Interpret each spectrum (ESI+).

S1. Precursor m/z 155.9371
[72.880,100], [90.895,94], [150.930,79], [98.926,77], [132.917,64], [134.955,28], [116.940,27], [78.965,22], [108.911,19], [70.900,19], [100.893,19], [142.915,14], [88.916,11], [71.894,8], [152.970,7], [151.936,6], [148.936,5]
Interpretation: Likely inorganic or metal-containing ion. Elutes at 1.4 min.

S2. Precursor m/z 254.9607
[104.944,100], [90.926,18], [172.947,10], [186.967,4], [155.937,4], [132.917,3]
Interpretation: Likely inorganic or metal-containing ion. Elutes at 9.5 min.

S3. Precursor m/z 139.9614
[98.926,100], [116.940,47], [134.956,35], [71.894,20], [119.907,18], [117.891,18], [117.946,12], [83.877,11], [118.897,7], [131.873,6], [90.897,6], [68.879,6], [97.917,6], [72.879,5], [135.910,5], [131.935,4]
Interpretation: Likely inorganic or metal-containing ion. Elutes at 9.8 min.

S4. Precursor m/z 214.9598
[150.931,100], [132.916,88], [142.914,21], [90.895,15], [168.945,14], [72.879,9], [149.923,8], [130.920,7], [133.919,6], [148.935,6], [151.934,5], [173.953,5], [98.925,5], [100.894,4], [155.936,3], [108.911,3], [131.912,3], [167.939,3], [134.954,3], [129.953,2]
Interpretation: Likely inorganic or metal-containing ion. Elutes at 1.1 min.

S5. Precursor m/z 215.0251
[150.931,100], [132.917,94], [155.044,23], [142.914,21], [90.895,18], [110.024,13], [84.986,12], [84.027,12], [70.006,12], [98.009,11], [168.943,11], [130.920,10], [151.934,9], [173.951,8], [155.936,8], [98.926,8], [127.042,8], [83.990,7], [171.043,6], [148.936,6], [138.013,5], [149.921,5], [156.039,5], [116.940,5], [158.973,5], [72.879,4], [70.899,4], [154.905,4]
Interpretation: Likely inorganic or metal-containing ion. Elutes at 0.3 min.

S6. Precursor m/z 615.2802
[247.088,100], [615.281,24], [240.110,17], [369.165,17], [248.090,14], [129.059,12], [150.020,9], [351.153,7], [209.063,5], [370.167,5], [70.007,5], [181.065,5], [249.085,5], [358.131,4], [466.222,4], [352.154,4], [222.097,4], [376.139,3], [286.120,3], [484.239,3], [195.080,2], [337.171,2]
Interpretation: Formula candidates: C32H38F3N4O5+ 0.09. Elutes at 2.1 min.

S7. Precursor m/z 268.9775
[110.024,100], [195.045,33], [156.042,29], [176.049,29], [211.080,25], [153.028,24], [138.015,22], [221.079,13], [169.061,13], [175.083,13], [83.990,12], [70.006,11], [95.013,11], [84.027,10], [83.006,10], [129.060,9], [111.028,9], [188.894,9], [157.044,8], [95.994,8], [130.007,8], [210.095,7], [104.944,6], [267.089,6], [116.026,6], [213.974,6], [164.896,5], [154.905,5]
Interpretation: No annotation. Elutes at 0.3 min.

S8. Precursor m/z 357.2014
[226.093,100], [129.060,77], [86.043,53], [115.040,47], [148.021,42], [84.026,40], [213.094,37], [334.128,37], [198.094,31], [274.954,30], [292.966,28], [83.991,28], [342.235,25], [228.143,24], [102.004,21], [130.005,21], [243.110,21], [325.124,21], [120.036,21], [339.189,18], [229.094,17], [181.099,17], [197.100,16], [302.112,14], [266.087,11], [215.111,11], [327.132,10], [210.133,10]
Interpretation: Precursor loses H2O to 339.189. Elutes at 2.6 min.

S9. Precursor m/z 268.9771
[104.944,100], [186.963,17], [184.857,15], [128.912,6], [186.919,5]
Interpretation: Likely inorganic or metal-containing ion. Elutes at 6.2 min.

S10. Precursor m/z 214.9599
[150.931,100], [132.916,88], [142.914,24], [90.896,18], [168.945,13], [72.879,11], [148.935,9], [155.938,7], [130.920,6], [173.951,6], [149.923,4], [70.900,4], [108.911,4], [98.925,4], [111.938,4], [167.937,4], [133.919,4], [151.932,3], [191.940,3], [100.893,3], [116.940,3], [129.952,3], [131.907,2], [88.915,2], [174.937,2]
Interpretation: Likely inorganic or metal-containing ion. Elutes at 0.2 min.

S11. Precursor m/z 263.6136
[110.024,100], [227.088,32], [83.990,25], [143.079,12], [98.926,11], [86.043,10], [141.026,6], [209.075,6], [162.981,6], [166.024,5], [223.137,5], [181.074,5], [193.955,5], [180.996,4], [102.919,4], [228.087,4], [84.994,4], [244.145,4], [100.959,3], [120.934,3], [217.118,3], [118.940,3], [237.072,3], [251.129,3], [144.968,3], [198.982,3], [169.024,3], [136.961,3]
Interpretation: No annotation. Elutes at 1.0 min.

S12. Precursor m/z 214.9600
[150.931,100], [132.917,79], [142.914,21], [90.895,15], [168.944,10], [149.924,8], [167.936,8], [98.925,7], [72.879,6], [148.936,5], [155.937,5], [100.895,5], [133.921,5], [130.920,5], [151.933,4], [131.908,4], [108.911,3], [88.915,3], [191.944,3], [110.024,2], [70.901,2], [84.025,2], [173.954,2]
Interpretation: Likely inorganic or metal-containing ion. Elutes at 2.4 min.

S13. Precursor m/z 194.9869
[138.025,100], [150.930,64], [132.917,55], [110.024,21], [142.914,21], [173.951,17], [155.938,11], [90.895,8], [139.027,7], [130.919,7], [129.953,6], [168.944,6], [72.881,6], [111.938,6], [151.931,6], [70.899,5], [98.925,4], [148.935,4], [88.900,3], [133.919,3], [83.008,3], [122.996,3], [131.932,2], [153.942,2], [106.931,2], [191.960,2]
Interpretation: Likely inorganic or metal-containing ion. Elutes at 1.8 min.

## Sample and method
Organism: Bacteroides thetaiotaomicron
Mass spectrometer: impact HD
Sample: extract: 50% methanol-water; time: 48 h; strain: VPI-5482; medium: diluted BHI; setting: anaerobic; treatment: coffee extract
Data set: Human Gut Bacteria Pilot Biotransformation
